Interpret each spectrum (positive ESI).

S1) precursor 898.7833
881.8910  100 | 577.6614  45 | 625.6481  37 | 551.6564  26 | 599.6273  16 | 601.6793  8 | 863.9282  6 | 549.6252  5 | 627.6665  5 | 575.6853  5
Ion formula probably C57H104NO6+. A better scan would help confirm this. Some main peaks are unassigned, so the spectrum may be mixed. tR 4219 s.

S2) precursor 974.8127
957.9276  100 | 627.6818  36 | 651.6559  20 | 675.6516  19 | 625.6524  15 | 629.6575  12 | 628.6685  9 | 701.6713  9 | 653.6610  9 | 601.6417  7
Ion formula probably C63H108NO6+. Likely class: Glycerolipids. Estimated probability 0.75. tR 4205 s.
Fragment ions: 653.6610 = C46H85O+; 629.6575 = C44H85O+; 627.6818 = C45H87+

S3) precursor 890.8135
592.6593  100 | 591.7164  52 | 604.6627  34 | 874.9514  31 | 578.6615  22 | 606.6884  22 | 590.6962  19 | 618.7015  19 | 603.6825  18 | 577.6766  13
Ion formula probably C56H108NO6+. tR 4286 s.

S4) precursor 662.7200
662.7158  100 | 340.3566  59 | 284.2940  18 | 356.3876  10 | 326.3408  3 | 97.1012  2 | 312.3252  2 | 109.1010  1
Ion formula probably C45H92NO+. Estimated probability 0.67. tR 4244 s.
Possible structures for C45H91NO [M+H]+ (probability): CCCCCCCCCCCCCCCCCCCCCCCNC(=O)CCCCCCCCCCCCCCCCCCCCC (in silico): 0.17; other: 0.83
Fragment ions: 662.7158 = C45H92NO+ precursor; 356.3876 = C23H50NO+; 340.3566 = C22H46NO+; 326.3408 = C21H44NO+; 284.2940 = C18H38NO+

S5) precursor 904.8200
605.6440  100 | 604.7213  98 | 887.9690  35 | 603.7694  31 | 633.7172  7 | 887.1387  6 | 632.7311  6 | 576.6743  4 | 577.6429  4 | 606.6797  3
Ion formula probably C57H108NO6+. The selected precursor is its M+2 isotope peak. tR 4269 s.

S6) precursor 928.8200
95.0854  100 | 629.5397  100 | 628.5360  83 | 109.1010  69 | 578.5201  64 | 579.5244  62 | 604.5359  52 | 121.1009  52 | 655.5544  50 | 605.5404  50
Ion formula probably C59H108NO6+. The selected precursor is its M+2 isotope peak. Estimated probability 0.62. tR 4253 s.

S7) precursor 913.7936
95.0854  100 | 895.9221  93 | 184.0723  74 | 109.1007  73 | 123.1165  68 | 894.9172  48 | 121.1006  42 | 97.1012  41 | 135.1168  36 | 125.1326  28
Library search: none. No formula scored well. Small ions: 135.1168 C10H15+, 125.1326 C9H17+, 123.1165 C9H15+, 121.1006 C9H13+, 109.1007 C8H13+, 97.1012 C7H13+, 95.0854 C7H11+. tR 4201 s.

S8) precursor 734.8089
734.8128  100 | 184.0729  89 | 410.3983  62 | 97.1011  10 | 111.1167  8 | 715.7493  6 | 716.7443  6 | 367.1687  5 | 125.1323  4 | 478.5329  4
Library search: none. No formula scored well. Small ions: 111.1167 C8H15+, 97.1011 C7H13+. tR 4302 s.

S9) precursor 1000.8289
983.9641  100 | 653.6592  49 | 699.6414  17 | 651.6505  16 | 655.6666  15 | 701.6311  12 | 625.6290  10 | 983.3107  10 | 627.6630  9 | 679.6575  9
Ion formula probably C65H110NO6+. tR 4221 s.

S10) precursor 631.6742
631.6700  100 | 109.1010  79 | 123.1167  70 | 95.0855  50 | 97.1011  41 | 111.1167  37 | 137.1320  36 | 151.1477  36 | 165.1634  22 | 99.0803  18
Ion formula probably C44H87O+. Estimated probability 0.59. tR 4212 s.
Fragment ions: 631.6700 = C44H87O+ precursor; 165.1634 = C12H21+; 151.1477 = C11H19+; 137.1320 = C10H17+; 123.1167 = C9H15+; 111.1167 = C8H15+; 109.1010 = C8H13+; 99.0803 = C6H11O+; 97.1011 = C7H13+; 95.0855 = C7H11+

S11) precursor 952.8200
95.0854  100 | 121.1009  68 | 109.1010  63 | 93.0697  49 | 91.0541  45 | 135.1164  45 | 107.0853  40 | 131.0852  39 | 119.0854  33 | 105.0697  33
Ion formula probably C61H108NO6+. tR 4227 s.

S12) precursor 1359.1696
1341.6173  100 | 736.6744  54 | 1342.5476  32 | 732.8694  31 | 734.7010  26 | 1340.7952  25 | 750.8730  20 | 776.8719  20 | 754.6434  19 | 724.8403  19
Ion formula probably C94H152NO4+. This ion alone may not settle the call. Some main peaks are unassigned, so the spectrum may be mixed. tR 4273 s.

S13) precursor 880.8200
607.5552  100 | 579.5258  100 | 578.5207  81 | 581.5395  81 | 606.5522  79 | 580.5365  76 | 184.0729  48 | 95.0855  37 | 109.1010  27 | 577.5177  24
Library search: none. No formula scored well. Small ions: 109.1010 C8H13+, 95.0855 C7H11+. tR 4302 s.

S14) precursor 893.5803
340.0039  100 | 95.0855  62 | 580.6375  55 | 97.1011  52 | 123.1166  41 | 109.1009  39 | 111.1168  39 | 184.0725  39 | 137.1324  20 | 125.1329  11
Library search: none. No formula scored well. Small ions: 137.1324 C10H17+, 125.1329 C9H17+, 123.1166 C9H15+, 111.1168 C8H15+, 109.1009 C8H13+, 97.1011 C7H13+, 95.0855 C7H11+. tR 4230 s.

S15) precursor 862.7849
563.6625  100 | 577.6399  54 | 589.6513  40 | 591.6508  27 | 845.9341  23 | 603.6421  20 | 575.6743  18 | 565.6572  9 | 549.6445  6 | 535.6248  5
Ion formula probably C54H104NO6+. A better scan would help confirm this. tR 4245 s.

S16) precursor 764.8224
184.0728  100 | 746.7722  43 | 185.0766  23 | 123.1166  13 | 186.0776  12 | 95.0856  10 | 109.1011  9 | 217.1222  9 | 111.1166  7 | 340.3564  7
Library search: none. No formula scored well. Small ions: 123.1166 C9H15+, 111.1166 C8H15+, 109.1011 C8H13+, 95.0856 C7H11+. tR 4239 s.

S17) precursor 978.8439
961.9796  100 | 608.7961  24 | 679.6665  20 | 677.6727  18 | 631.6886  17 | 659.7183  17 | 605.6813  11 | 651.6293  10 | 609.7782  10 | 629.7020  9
Ion formula probably C63H112NO6+. tR 4274 s.

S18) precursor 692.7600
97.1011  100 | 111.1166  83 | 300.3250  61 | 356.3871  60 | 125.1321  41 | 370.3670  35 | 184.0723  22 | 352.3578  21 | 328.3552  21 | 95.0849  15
Reads as inorganic or metal-containing ion. A better scan would help confirm this. Estimated probability 0.69. tR 4257 s.

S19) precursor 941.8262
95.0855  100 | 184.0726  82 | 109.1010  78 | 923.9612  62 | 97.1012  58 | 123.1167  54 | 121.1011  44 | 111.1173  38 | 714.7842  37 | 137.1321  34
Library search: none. No formula scored well. Small ions: 137.1321 C10H17+, 123.1167 C9H15+, 121.1011 C9H13+, 111.1173 C8H15+, 109.1010 C8H13+, 97.1012 C7H13+, 95.0855 C7H11+. tR 4243 s.

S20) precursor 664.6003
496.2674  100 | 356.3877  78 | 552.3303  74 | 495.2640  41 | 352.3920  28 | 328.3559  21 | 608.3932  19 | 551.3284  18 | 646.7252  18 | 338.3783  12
Reads as inorganic or metal-containing ion. A better scan would help confirm this. Estimated probability 0.57. tR 4295 s.

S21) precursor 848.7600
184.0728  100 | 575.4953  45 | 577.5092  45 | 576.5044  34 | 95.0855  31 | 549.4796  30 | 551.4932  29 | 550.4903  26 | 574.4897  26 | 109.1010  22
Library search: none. No formula scored well. Small ions: 109.1010 C8H13+, 95.0855 C7H11+. tR 4196 s.

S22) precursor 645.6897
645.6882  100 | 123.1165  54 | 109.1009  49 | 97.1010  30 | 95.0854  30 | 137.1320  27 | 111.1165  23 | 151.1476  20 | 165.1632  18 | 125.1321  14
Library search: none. Candidate ion formulas, none certain: C45H89O+, score 0.57. Top candidate: [M+H]+ of C45H88O. If C45H89O+: assigned ions: 165.1632 C12H21+, 151.1476 C11H19+, 137.1320 C10H17+, 125.1321 C9H17+, 123.1165 C9H15+, 111.1165 C8H15+, 109.1009 C8H13+, 97.1010 C7H13+, 95.0854 C7H11+. tR 4236 s.

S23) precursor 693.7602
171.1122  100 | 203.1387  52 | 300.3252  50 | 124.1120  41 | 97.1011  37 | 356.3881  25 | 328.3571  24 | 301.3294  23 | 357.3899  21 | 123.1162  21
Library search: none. No formula scored well. Small ions: 124.1120 C8H14N+, 123.1162 C9H15+, 97.1011 C7H13+. tR 4252 s.

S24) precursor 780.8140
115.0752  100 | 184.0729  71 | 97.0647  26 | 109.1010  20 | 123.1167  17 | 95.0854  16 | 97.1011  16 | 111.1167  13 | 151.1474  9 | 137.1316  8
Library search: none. No formula scored well. Small ions: 151.1474 C11H19+, 123.1167 C9H15+, 111.1167 C8H15+, 109.1010 C8H13+, 97.1011 C7H13+, 95.0854 C7H11+. tR 4226 s.

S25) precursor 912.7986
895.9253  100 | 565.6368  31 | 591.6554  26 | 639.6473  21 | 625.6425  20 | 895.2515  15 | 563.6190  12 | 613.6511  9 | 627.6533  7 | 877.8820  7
Ion formula probably C58H106NO6+. tR 4239 s.

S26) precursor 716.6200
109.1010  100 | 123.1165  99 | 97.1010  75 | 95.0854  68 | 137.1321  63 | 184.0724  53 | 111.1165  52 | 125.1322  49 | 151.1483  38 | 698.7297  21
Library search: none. Candidate ion formulas, none certain: C45H82NO5+, score 0.33. Small ions: 151.1483 C11H19+, 137.1321 C10H17+, 125.1322 C9H17+, 123.1165 C9H15+, 111.1165 C8H15+, 109.1010 C8H13+, 97.1010 C7H13+, 95.0854 C7H11+. tR 4280 s.

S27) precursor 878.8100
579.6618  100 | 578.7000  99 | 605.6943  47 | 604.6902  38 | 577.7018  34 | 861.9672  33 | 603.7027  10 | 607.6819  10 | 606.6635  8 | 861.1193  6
Ion formula C55H108NO6+; adduct and structure open. A better scan would help confirm this. tR 4265 s.

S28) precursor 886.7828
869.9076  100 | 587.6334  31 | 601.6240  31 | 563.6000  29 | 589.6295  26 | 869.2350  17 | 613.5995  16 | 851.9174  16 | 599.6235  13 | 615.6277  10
Ion formula probably C56H104NO6+. tR 4222 s.

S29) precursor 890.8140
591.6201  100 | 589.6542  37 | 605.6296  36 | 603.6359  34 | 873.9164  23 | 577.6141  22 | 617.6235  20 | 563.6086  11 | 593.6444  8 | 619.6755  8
Ion formula probably C56H108NO6+. tR 4295 s.

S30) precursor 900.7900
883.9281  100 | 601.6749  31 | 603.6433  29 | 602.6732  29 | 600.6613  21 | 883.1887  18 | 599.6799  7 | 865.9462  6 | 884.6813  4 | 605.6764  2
Ion formula probably C57H104NO6+. The selected precursor is its M+2 isotope peak. tR 4198 s.

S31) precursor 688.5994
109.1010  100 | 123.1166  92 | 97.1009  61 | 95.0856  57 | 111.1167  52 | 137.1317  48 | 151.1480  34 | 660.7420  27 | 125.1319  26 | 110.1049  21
Ion formula probably C47H78NO2+. Estimated probability 0.51. tR 4263 s.
Fragment ions: 151.1480 = C11H19+; 137.1317 = C10H17+; 125.1319 = C9H17+; 123.1166 = C9H15+; 111.1167 = C8H15+; 109.1010 = C8H13+; 97.1009 = C7H13+; 95.0856 = C7H11+

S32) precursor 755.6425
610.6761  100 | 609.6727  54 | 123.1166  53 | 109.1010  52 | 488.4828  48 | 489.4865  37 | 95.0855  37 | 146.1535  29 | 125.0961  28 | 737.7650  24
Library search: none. No formula scored well. Small ions: 146.1535 C8H20NO+, 123.1166 C9H15+, 109.1010 C8H13+, 95.0855 C7H11+. tR 4292 s.

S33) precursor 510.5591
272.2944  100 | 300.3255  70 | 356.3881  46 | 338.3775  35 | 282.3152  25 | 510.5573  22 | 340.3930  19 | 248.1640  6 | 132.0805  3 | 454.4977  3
Likely formula C34H72NO ([M]+, ion C34H72NO+). Estimated probability 0.76. tR 4275 s.
Possible structures for C34H72NO [M]+ (probability): CCCCCCCCCCCCCCCCC[N+](CCO)(CCCC)CCCCCCCCCCC (in silico): 0.14; other: 0.86
Fragment ions: 510.5573 = C34H72NO+ precursor; 356.3881 = C23H50NO+; 340.3930 = C23H50N+; 338.3775 = C23H48N+; 300.3255 = C19H42NO+; 282.3152 = C19H40N+; 272.2944 = C17H38NO+

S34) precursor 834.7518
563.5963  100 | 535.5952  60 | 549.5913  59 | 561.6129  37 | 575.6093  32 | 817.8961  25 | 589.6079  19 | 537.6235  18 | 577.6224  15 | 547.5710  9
Ion formula C52H100NO6+; adduct and structure open. A better scan would help confirm this. tR 4204 s.

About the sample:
Organism or sample type: Homo sapiens
Acquired on: LTQ Orbitrap Velos
Method: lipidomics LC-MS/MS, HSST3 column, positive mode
Material: primary lung fibroblasts
Time: 12 h
Treatment: icMERS-CoV infection
Title: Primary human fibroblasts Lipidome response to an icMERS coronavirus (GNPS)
